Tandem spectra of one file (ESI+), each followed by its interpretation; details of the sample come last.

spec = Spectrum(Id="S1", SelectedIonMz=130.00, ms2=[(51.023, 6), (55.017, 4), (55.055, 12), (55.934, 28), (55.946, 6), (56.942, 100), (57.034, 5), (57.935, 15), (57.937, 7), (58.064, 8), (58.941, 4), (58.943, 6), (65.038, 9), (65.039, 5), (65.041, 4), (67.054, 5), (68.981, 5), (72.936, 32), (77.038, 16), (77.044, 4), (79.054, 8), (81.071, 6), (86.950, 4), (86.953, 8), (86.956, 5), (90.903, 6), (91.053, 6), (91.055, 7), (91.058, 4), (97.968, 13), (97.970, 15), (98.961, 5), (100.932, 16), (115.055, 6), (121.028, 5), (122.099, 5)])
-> No confident match or formula. Elutes at 15.7 min.

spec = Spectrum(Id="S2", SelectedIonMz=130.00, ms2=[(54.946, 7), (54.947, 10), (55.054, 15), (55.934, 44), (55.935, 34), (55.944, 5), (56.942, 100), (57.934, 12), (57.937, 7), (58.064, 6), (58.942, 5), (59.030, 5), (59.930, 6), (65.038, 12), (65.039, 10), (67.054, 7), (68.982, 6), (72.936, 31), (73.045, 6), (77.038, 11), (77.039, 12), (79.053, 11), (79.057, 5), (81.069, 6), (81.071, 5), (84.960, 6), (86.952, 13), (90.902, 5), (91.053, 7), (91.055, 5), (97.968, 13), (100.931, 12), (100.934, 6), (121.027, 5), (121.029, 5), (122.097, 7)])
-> No annotation. Elutes at 15.7 min.

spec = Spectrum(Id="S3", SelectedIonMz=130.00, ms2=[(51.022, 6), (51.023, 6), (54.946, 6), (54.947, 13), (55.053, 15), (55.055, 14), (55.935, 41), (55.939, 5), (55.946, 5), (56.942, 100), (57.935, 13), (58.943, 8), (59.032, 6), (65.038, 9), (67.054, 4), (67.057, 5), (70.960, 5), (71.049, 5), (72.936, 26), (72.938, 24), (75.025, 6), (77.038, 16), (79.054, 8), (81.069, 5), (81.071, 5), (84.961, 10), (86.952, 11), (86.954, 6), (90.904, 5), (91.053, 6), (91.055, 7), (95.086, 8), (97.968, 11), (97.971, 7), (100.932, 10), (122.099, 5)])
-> No annotation. Elutes at 15.8 min.

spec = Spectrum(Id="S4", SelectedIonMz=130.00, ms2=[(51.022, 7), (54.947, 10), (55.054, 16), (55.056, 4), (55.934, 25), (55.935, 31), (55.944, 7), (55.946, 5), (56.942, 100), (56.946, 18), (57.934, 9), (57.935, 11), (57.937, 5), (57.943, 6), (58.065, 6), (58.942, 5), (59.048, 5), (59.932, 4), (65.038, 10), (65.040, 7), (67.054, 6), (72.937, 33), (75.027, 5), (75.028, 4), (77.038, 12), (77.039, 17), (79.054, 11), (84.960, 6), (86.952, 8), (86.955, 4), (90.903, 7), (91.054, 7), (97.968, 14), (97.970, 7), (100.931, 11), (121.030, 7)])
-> Unknown. Elutes at 15.7 min.

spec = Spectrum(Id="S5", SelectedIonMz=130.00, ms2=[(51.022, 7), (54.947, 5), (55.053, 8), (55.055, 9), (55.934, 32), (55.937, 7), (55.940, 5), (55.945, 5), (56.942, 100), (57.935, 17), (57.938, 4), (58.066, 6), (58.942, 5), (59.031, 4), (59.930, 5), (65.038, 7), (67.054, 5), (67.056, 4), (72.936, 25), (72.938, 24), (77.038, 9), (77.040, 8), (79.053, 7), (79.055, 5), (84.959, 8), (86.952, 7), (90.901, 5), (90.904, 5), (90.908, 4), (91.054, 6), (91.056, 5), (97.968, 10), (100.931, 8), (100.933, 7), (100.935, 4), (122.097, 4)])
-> No confident match or formula. Elutes at 15.7 min.

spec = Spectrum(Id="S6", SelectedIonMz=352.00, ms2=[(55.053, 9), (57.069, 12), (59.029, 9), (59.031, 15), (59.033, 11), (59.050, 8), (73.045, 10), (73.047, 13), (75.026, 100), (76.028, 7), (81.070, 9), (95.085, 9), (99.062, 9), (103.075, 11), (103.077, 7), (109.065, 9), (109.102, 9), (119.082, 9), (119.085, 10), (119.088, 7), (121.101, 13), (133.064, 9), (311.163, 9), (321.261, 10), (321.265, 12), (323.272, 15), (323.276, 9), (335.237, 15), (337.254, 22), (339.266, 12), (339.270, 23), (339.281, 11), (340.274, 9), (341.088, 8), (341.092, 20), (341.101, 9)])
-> By mass alone: 133.064 C9H9O+, 121.101 C9H13+, 109.065 C7H9O+, 81.070 C6H9+, 57.069 C4H9+. Elutes at 15.7 min.

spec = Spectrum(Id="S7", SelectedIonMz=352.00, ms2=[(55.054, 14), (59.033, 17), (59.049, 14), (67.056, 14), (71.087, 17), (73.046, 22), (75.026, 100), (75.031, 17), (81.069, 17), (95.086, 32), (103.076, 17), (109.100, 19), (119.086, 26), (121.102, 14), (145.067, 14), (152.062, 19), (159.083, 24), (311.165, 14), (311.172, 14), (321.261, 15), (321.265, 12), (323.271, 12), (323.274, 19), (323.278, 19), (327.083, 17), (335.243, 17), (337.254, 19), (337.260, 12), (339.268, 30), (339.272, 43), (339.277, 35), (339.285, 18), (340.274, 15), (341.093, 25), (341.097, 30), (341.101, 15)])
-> By mass alone: 119.086 C9H11+, 95.086 C7H11+, 59.049 C3H7O+, 55.054 C4H7+. Elutes at 15.7 min.

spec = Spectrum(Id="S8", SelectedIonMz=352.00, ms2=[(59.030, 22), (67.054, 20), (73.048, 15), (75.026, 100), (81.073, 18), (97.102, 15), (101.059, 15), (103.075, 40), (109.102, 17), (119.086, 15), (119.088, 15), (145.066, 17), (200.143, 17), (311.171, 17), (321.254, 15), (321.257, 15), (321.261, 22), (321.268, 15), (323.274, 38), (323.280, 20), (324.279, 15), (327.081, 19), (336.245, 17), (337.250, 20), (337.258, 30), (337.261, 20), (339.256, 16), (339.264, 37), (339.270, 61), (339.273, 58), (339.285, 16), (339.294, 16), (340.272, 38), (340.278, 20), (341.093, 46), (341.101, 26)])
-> By mass alone: 119.086 C9H11+, 101.059 C5H9O2+, 67.054 C5H7+. Elutes at 15.8 min.

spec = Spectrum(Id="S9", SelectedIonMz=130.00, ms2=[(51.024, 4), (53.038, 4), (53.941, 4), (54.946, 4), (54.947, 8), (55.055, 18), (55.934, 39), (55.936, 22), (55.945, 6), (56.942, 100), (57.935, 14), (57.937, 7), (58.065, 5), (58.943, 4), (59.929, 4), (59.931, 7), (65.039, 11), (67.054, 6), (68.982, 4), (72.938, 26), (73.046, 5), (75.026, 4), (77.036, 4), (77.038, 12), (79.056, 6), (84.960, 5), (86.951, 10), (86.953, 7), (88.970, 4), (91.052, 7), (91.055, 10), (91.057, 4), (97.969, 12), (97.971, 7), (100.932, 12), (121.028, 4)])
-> No annotation. Elutes at 15.8 min.

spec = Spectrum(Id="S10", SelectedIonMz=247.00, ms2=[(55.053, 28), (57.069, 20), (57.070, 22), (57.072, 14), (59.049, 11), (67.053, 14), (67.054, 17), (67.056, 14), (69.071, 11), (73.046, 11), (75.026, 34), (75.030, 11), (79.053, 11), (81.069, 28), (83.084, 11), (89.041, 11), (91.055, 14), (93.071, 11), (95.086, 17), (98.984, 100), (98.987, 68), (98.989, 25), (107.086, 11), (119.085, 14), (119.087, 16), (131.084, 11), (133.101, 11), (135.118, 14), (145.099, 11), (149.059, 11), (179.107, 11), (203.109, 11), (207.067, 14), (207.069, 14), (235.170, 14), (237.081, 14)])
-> By mass alone: 67.054 C5H7+. Elutes at 15.8 min.

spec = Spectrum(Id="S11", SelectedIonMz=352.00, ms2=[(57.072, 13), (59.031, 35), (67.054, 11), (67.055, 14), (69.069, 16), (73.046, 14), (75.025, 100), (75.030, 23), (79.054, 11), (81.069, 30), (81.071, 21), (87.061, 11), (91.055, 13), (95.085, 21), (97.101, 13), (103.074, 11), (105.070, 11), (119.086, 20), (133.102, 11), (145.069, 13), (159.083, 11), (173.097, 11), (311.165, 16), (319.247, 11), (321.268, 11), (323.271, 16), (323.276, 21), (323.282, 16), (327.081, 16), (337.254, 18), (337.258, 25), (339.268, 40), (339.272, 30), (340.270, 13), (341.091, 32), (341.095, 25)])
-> By mass alone: 119.086 C9H11+, 97.101 C7H13+, 79.054 C6H7+. Elutes at 15.7 min.

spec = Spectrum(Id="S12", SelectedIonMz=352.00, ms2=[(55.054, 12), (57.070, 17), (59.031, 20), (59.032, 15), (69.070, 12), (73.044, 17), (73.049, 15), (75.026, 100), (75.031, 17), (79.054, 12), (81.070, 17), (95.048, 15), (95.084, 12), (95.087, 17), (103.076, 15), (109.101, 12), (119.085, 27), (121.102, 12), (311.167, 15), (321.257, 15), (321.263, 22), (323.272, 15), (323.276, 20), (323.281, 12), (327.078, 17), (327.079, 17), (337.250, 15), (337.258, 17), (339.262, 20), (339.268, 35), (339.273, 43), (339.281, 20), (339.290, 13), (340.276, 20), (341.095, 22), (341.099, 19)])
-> By mass alone: 109.101 C8H13+, 103.076 C5H11O2+, 81.070 C6H9+, 79.054 C6H7+, 69.070 C5H9+, 57.070 C4H9+, 55.054 C4H7+. Elutes at 15.7 min.

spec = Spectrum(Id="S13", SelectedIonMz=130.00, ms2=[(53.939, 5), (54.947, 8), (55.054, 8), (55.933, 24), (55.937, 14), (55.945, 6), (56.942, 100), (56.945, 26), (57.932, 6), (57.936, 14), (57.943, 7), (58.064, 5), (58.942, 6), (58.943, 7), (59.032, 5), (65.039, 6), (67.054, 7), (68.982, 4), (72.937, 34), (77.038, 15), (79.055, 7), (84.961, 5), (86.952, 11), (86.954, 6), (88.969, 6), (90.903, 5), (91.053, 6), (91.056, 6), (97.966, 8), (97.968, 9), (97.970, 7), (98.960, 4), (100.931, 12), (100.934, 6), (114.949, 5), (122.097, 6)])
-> No annotation. Elutes at 15.7 min.

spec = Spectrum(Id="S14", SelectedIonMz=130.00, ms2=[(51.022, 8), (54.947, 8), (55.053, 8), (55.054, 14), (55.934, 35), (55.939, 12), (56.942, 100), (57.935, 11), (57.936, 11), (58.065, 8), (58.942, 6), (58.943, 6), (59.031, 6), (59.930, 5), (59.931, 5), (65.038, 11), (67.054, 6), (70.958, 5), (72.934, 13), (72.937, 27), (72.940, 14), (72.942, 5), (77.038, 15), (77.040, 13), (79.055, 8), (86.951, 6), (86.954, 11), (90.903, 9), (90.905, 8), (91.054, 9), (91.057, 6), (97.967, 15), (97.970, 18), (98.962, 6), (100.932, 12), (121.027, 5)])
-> Not annotated. Elutes at 15.8 min.

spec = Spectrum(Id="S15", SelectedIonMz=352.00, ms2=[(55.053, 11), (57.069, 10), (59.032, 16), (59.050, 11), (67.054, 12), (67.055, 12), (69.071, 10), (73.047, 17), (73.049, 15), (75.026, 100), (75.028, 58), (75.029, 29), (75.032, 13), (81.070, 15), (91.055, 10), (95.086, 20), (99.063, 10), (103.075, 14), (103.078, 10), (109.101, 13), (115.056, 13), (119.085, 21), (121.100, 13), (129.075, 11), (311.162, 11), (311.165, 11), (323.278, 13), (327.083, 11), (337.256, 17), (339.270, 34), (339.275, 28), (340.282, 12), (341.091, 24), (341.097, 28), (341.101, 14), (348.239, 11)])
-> By mass alone: 109.101 C8H13+, 95.086 C7H11+, 81.070 C6H9+. Elutes at 15.7 min.

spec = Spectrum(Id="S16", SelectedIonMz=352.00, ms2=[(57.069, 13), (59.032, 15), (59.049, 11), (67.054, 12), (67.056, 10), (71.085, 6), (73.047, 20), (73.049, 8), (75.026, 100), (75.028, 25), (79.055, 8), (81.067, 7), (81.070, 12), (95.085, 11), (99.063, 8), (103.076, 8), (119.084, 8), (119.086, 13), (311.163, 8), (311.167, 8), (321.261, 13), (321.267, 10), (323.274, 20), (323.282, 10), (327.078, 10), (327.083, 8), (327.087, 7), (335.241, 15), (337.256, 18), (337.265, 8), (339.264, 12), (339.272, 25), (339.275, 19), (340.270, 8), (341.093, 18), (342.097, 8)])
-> By mass alone: 119.086 C9H11+, 81.070 C6H9+, 67.054 C5H7+, 59.049 C3H7O+, 57.069 C4H9+. Elutes at 15.8 min.

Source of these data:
This injection: run type: blank; method: in-house method, reversed-phase LC-HRMS
MassIVE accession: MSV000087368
